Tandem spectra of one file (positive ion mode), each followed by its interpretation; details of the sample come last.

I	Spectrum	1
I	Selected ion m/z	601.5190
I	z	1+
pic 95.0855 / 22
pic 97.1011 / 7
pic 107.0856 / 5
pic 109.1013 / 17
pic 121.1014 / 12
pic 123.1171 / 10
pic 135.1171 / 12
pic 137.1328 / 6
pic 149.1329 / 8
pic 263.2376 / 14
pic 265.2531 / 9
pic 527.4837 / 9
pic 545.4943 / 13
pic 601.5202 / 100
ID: Ion formula probably C39H69O4+. Confidence 0.85. Elutes at 1349 s.
Annotated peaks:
m/z 95.0855 C7H11+
m/z 97.1011 C7H13+
m/z 107.0856 C8H11+
m/z 109.1013 C8H13+
m/z 121.1014 C9H13+
m/z 123.1171 C9H15+
m/z 135.1171 C10H15+
m/z 137.1328 C10H17+
m/z 149.1329 C11H17+
m/z 263.2376 C18H31O+
m/z 265.2531 C18H33O+
m/z 527.4837 C36H63O2+ loss of C3H6O2
m/z 545.4943 C36H65O3+ loss of C3H4O
m/z 601.5202 C39H69O4+ precursor

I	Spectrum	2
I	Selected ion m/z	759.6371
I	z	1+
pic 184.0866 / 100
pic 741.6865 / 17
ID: Likely the lipid SM 38:1;O2 (C43H87N2O6P, [M+H]+). This scan alone may not settle the call. Confidence 0.73. Elutes at 1336 s.

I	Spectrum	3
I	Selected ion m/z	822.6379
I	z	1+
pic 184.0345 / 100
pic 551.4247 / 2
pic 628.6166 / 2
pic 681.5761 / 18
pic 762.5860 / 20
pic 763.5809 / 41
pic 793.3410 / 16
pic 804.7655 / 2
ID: Ion formula probably C48H89NO7P+. This scan alone may not settle the call. Elutes at 1339 s.

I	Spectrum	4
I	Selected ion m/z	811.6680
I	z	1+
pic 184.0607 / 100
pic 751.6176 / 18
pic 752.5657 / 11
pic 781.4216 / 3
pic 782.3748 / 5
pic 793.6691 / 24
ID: Ion formula probably C47H92N2O6P+. This scan alone may not settle the call. Elutes at 1355 s.

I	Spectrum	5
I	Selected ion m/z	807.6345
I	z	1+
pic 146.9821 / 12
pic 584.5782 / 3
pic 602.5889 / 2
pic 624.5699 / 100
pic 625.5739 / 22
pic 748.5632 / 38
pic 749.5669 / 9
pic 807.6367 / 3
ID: A weak lead: SM 40:2;O2, C45H89N2O6P, [M+Na]+. Confidence 0.50. Elutes at 1334 s.
Annotated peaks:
m/z 146.9821 C2H5NaO4P+
m/z 748.5632 C42H80NNaO6P+ loss of C3H9N
m/z 807.6367 C45H89N2NaO6P+ precursor

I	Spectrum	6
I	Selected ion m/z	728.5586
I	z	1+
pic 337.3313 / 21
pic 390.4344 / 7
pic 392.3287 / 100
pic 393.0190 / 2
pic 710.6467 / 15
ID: Ion formula C41H79NO7P+; adduct and structure open. Class: Glycerophospholipids. This scan alone may not settle the call. Confidence 0.97. Elutes at 1326 s.
Annotated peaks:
m/z 392.3287 C21H47NO3P+

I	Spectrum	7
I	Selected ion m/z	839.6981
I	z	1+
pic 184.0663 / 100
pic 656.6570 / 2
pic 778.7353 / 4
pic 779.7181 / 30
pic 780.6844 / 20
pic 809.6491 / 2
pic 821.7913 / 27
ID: Ion formula probably C49H96N2O6P+. This scan alone may not settle the call. Elutes at 1398 s.

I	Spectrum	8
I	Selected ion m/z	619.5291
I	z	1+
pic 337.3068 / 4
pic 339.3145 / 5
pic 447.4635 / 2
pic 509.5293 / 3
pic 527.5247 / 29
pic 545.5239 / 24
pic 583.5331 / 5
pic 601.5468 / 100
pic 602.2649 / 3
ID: Ion formula C39H71O5+; adduct and structure open. Another ion of the same compound would help confirm this. Some main peaks are unassigned, so the spectrum may be mixed. Elutes at 1354 s.

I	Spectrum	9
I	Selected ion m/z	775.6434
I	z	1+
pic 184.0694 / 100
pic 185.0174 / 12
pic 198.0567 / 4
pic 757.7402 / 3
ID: Ion formula probably C44H89NO7P+. What was isolated is the M+1 isotope of that ion. Elutes at 1373 s.

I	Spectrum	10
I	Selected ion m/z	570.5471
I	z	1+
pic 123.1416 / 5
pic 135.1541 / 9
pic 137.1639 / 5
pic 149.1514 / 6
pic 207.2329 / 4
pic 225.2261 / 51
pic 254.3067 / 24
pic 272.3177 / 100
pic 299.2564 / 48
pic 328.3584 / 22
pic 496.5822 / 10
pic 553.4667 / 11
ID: Ion formula probably C35H72NO4+. This scan alone may not settle the call. Elutes at 1362 s.

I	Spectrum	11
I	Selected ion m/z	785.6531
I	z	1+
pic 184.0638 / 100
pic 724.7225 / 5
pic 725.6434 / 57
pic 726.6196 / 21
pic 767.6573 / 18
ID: Ion formula probably C45H90N2O6P+. Confidence 0.83. Elutes at 1352 s.
Annotated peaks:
m/z 184.0638 C11H8N2O+•
m/z 726.6196 C43H85NO5P+ loss of C2H5NO

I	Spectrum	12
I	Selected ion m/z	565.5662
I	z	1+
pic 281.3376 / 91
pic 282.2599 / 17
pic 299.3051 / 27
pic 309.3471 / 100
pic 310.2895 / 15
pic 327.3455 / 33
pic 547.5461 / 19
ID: Ion formula C36H73N2O2+; adduct and structure open. This scan alone may not settle the call. Some main peaks are unassigned, so the spectrum may be mixed. Elutes at 1370 s.

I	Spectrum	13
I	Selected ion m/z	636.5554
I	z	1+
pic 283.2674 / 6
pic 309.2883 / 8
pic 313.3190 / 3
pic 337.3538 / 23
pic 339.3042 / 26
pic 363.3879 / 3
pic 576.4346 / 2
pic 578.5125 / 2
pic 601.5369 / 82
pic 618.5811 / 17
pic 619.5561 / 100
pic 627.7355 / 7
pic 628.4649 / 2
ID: Ion formula probably C39H74NO5+. This scan alone may not settle the call. Confidence 0.88. Elutes at 1359 s.
Annotated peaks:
m/z 339.3042 C25H39+
m/z 619.5561 C39H73NO4+•

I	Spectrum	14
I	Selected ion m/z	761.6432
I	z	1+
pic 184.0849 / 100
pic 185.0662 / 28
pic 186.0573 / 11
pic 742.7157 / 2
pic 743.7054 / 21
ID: Ion formula probably C43H88N2O6P+. What was isolated is the M+2 isotope of that ion. Confidence 0.58. Elutes at 1330 s.

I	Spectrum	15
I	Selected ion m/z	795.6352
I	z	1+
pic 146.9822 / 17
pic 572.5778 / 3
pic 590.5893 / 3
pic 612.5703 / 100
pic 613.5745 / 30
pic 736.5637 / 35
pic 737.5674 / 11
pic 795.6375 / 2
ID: Ion C44H89N2NaO6P+, likely [M+Na]+ of C44H89N2O6P; structure open. Confidence 0.78. Elutes at 1361 s.
Annotated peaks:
m/z 146.9822 C2H5NaO4P+
m/z 736.5637 C41H80NNaO6P+ loss of C3H9N
m/z 795.6375 C44H89N2NaO6P+ precursor

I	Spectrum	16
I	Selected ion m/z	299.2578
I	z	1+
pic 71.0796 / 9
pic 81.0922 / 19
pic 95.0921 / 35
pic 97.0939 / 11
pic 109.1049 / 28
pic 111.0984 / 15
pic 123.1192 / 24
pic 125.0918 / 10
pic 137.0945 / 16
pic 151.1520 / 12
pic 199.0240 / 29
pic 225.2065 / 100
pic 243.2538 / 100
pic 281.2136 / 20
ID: Ion formula probably C18H35O3+. This scan alone may not settle the call. Elutes at 1364 s.

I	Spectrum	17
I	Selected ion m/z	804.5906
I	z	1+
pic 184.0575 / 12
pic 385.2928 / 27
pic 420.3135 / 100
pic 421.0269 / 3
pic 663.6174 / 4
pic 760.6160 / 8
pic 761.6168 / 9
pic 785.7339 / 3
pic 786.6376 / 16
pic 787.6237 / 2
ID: Ion formula C47H83NO7P+; adduct and structure open. This scan alone may not settle the call. Elutes at 1372 s.

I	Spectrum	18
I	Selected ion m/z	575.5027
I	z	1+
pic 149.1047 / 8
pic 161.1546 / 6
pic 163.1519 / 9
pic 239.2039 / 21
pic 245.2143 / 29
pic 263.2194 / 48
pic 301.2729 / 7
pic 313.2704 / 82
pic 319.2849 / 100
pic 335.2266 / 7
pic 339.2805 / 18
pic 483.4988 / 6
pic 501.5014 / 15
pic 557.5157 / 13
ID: Ion formula probably C37H67O4+. This scan alone may not settle the call. Elutes at 1345 s.

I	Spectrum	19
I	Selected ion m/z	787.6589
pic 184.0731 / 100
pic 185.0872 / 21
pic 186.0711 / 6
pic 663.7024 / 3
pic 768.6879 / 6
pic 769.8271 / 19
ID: A weak lead: SM 40:2;O2, C45H89N2O6P, [M+H]+. What was isolated is the M+2 isotope of that ion. Confidence 0.68. Elutes at 1342 s.

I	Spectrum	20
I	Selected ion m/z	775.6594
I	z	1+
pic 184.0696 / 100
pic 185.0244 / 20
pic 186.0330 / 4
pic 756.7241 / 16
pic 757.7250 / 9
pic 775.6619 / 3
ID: Ion formula probably C44H90N2O6P+. What was isolated is the M+2 isotope of that ion. Elutes at 1361 s.

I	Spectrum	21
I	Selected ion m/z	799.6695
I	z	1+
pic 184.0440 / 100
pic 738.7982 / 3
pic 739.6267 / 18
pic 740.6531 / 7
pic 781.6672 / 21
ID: Ion C46H92N2O6P+, likely [M+H]+ of C46H91N2O6P; structure open. This scan alone may not settle the call. Confidence 0.78. Elutes at 1384 s.

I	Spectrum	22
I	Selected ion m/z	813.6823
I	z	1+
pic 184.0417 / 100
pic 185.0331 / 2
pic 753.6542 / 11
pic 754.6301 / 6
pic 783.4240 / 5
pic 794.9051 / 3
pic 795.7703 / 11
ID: Ion formula C47H94N2O6P+; adduct and structure open. This scan alone may not settle the call. Some main peaks are unassigned, so the spectrum may be mixed. Elutes at 1358 s.

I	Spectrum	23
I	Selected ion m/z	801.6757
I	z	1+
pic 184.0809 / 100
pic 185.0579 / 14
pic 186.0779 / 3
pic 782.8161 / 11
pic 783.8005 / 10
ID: Ion formula probably C46H92N2O6P+. What was isolated is the M+2 isotope of that ion. Elutes at 1378 s.

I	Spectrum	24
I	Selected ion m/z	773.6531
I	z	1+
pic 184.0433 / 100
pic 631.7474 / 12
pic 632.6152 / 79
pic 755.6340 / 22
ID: A weak lead: PE-Cer 42:1;O2, C44H89N2O6P, [M+H]+. This scan alone may not settle the call. Confidence 0.67. Elutes at 1348 s.

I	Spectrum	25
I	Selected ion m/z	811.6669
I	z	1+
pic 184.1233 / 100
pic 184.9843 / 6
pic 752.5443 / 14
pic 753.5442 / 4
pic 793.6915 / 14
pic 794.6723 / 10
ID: Ion formula probably C47H92N2O6P+. This scan alone may not settle the call. Elutes at 1328 s.

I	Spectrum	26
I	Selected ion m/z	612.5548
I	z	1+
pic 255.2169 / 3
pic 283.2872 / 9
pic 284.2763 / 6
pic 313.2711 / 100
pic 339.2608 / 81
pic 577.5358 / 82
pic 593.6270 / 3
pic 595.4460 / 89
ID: Ion formula probably C37H74NO5+. Elutes at 1399 s.

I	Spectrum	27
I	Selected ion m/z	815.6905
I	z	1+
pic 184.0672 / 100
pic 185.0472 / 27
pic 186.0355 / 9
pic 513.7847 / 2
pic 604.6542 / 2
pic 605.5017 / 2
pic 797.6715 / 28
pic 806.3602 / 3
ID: Ion formula probably C47H94N2O6P+. What was isolated is the M+2 isotope of that ion. Elutes at 1398 s.

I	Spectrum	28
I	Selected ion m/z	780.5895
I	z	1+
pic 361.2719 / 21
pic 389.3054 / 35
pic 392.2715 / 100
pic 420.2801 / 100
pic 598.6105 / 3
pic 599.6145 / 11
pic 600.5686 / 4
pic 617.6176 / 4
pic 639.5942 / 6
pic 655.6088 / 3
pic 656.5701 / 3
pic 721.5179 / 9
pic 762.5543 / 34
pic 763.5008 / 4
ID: Ion formula probably C45H83NO7P+. Confidence 0.76. Elutes at 1375 s.
Annotated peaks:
m/z 389.3054 C25H41O3+
m/z 599.6145 C42H79O+
m/z 721.5179 C42H74O7P+ loss of C3H9N
m/z 762.5543 C45H79O7P+•

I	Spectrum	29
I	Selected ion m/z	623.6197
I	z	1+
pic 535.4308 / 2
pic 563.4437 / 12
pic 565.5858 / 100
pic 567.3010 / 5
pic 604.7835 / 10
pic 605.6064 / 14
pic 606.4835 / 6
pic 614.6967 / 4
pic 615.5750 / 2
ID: Likely inorganic or metal-containing ion. This scan alone may not settle the call. Confidence 0.78. Elutes at 1371 s.

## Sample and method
Source: Homo sapiens
MS platform: LTQ Velos ETD
Study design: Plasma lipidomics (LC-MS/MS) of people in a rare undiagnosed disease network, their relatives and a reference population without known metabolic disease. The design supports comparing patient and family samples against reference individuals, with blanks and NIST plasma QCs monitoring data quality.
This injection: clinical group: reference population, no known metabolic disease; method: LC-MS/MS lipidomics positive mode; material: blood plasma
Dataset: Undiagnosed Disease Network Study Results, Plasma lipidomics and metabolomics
